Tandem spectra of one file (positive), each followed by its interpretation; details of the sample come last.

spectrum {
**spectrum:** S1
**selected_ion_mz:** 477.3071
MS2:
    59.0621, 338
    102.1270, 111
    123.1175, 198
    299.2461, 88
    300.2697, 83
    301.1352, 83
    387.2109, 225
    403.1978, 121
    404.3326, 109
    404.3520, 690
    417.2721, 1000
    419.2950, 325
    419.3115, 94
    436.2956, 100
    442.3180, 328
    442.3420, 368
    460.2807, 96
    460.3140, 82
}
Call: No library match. Formula: undetermined. Small ions: 123.1175 C9H15+, 102.1270 C6H16N+. Retention time: 2.8 min.

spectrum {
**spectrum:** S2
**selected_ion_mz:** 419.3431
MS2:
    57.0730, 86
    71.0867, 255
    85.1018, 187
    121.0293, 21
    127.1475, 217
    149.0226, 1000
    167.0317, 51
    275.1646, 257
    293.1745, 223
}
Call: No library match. Formula: undetermined. Small ions: 127.1475 C9H19+, 85.1018 C6H13+. Retention time: 4.7 min.

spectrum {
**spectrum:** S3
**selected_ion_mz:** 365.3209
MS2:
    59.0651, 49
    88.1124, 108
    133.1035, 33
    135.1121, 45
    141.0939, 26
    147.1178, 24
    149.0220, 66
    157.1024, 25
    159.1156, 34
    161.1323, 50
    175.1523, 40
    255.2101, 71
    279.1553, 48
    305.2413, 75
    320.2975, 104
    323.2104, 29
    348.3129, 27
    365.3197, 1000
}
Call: Ion formula probably C27H41+. This spectrum alone may not be enough to confirm it. Retention time: 2.6 min.

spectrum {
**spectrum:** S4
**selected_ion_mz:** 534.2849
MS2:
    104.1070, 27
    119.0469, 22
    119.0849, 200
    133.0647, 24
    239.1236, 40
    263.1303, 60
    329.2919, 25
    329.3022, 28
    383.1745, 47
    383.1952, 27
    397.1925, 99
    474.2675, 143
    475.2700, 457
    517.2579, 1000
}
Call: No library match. Ranked ion formulas (unconfirmed): C24H44N3O8S+ 0.38. Losses from the precursor: NH3 to 517.2579. Small ions: 119.0849 C9H11+. Retention time: 1.9 min.

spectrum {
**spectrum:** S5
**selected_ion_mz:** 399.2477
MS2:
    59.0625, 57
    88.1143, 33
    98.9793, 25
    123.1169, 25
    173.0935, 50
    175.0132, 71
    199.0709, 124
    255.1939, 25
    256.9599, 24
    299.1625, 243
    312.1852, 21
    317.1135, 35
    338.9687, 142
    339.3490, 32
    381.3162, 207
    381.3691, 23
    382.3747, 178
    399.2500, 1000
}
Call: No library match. Formula: undetermined. Small ions: 123.1169 C9H15+. Retention time: 4.6 min.

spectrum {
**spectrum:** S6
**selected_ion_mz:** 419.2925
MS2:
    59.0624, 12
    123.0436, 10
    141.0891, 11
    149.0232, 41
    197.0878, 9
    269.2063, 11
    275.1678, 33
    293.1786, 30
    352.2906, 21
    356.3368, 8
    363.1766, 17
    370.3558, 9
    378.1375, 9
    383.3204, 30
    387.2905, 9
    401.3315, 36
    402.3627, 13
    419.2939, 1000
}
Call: Composition C27H40NaO2+; not identified further. This ion alone may not settle the call. Retention time: 2.8 min.

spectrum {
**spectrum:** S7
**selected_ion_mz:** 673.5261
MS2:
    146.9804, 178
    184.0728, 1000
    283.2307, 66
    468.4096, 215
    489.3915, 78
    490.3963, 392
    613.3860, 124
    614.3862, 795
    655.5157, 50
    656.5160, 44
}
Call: Ion C37H74N2O6P+, likely [M+H]+ of C37H73N2O6P; structure open. Retention time: 4.4 min.

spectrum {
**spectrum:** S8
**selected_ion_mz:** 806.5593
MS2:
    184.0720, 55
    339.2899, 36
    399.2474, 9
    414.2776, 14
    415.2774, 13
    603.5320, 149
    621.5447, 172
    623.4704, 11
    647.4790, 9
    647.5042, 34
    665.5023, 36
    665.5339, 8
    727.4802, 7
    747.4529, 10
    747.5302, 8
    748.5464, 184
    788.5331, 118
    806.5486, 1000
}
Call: Tentatively the lipid PS 36:1;O (C42H80NO11P, [M+H]+). A better scan would help confirm this. Retention time: 4.5 min.
Assigned peaks: 339.2899 C21H39O3+ | 603.5320 C39H71O4+ | 621.5447 C39H73O5+ | 647.4790 C39H68O5P+ | 665.5023 C39H69O8+ | 665.5339 C40H73O7+ | 748.5464 C40H79NO9P+ | 806.5486 C42H81NO11P+ (precursor)

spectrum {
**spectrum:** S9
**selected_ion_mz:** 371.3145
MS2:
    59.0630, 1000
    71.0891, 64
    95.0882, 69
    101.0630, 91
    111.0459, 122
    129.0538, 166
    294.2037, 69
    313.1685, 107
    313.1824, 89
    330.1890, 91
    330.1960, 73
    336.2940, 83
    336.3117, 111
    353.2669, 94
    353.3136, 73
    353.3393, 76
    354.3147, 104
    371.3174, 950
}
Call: Ion formula probably C22H43O4+. A better scan would help confirm this. Retention time: 2.3 min.

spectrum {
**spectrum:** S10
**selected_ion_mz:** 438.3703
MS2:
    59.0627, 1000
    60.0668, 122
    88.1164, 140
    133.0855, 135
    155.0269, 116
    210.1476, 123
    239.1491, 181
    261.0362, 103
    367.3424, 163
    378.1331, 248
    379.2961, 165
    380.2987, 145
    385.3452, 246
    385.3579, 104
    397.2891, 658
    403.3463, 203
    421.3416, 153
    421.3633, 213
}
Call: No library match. Formula: undetermined. Losses from the precursor: NH3 to 421.3416, C3H9N to 379.2961. Retention time: 4.2 min.

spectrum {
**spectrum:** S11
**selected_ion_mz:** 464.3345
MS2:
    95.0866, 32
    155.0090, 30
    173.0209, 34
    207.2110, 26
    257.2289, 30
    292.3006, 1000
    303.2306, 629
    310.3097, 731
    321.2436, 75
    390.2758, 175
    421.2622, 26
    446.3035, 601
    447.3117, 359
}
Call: Ion formula probably C27H46NO5+. Retention time: 2.1 min.
Assigned peaks: 292.3006 C20H38N+ | 303.2306 C20H31O2+ | 310.3097 C20H40NO+ | 321.2436 C20H33O3+ | 390.2758 C24H38O4+• | 446.3035 C27H42O5+• | 447.3117 C27H43O5+

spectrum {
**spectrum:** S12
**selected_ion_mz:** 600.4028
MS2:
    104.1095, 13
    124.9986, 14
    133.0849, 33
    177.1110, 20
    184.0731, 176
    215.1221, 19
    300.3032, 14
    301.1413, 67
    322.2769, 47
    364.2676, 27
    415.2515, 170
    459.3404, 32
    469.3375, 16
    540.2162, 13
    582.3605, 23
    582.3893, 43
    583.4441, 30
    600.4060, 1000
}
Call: Ion C32H59NO7P+, likely [M+H]+ of C32H58NO7P; structure open. Class: Glycerophospholipids. Retention time: 2.4 min.
Assigned peaks: 184.0731 C5H15NO4P+ | 301.1413 C11H26O7P+ | 582.3893 C32H57NO6P+ | 600.4060 C32H59NO7P+ (precursor)

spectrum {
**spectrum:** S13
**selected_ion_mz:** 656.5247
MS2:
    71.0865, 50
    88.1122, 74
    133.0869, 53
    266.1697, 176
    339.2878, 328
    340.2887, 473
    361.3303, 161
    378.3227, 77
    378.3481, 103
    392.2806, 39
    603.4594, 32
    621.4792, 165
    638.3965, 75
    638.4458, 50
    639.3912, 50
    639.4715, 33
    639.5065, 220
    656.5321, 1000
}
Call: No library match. Formula: undetermined. Small ions: 133.0869 C6H13O3+, 88.1122 C5H14N+, 71.0865 C5H11+. Retention time: 3.3 min.

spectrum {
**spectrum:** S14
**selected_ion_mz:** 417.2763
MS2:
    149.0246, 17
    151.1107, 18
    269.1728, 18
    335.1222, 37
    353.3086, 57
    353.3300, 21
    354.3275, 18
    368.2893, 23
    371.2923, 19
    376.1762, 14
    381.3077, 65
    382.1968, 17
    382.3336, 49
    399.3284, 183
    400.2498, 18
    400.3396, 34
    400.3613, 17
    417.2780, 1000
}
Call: Ion formula probably C27H38NaO2+. This ion alone may not settle the call. Retention time: 2.5 min.

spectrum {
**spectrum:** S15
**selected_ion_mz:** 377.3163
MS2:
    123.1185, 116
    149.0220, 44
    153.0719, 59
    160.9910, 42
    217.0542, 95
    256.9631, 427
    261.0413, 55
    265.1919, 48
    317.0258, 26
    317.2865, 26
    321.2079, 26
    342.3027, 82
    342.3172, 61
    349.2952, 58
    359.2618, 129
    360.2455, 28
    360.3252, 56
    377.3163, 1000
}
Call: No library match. Formula: undetermined. Retention time: 3.3 min.

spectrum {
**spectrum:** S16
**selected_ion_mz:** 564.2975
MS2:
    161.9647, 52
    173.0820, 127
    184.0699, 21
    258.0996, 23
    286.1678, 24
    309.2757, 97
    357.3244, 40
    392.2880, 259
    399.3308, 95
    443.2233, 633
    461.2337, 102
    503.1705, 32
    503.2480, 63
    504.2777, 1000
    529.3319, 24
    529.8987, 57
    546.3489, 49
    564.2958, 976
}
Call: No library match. Ranked ion formulas (unconfirmed): C28H47NNaO7S+ 0.12. Losses from the precursor: C2H4O2 to 504.2777. Retention time: 2.9 min.

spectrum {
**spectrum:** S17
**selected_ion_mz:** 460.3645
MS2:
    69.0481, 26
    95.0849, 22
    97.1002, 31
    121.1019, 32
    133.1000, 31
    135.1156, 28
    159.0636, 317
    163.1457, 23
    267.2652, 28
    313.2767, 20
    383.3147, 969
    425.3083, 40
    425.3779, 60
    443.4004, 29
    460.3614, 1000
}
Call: Ion formula probably C25H50NO6+. Retention time: 4.7 min.
Assigned peaks: 383.3147 C23H43O4+ | 460.3614 C25H50NO6+ (precursor)

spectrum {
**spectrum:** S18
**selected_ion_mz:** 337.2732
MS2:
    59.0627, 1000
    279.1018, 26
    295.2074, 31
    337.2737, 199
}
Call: Ion formula probably C21H37O3+. May be an in-source fragment. Some main peaks are unassigned, so the spectrum may be mixed. Retention time: 4.7 min.

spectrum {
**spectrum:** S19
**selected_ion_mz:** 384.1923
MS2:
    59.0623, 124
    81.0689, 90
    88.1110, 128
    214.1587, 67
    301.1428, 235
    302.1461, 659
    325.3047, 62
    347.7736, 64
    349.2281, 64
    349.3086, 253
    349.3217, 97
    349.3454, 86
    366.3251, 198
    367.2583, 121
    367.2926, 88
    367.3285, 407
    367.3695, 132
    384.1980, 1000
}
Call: Ion formula probably C21H26N3O4+. Retention time: 2.1 min.

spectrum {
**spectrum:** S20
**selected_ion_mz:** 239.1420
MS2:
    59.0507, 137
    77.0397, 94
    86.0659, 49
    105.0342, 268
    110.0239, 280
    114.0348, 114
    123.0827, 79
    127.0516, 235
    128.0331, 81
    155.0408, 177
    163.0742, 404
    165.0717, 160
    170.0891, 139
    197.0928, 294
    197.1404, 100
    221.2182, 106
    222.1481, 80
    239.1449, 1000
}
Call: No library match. Formula: undetermined. Retention time: 1.9 min.

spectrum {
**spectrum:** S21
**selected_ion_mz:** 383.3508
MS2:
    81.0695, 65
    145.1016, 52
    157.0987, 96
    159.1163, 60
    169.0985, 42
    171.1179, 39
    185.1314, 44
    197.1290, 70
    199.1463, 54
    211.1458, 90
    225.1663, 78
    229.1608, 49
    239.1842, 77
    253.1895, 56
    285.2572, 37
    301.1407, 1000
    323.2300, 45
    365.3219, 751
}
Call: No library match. Formula: undetermined. Small ions: 159.1163 C12H15+, 145.1016 C11H13+, 81.0695 C6H9+. Retention time: 3.9 min.

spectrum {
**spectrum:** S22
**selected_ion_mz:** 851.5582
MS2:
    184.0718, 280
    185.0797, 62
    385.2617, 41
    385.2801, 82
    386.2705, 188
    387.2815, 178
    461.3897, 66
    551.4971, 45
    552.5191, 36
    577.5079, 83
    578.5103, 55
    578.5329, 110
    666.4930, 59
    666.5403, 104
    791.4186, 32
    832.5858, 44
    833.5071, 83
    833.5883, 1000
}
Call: Ion formula probably C46H80N2O10P+. This ion alone may not settle the call. Retention time: 4.6 min.

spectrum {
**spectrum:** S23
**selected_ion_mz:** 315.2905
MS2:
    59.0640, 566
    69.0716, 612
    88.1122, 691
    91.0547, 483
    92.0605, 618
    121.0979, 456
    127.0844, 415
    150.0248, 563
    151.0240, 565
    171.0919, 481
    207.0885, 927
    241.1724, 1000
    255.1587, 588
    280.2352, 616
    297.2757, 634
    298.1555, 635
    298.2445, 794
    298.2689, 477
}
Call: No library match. Formula: undetermined. Small ions: 91.0547 C7H7+, 88.1122 C5H14N+. Retention time: 3.3 min.

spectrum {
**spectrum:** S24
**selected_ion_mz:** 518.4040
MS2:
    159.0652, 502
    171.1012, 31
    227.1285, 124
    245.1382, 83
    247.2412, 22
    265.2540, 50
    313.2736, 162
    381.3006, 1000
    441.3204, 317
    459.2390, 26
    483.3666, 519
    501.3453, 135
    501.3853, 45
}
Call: Ion formula probably C28H56NO7+. A better scan would help confirm this. Retention time: 2.4 min.
Assigned peaks: 159.0652 C7H11O4+ | 227.1285 C12H19O4+ | 245.1382 C12H21O5+ | 265.2540 C18H33O+ | 313.2736 C19H37O3+ | 441.3204 C25H45O6+ | 483.3666 C28H51O6+

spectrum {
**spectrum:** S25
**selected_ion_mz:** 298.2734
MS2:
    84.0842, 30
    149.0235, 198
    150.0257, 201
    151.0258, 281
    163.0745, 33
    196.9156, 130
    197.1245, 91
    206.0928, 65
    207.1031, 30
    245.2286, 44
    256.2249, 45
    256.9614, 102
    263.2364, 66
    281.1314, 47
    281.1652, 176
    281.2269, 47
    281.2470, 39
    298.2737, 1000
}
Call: Ion formula probably C18H36NO2+. A better scan would help confirm this. Retention time: 1.9 min.

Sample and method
Organism: Mus musculus
Treatment: BSA (control)
Method: QTOF positive mode
Genotype: wild type
Material: macrophages
Data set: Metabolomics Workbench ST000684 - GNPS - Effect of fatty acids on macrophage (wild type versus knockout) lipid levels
Keywords: Metabolomics Workbench, ST000684, MS analysis
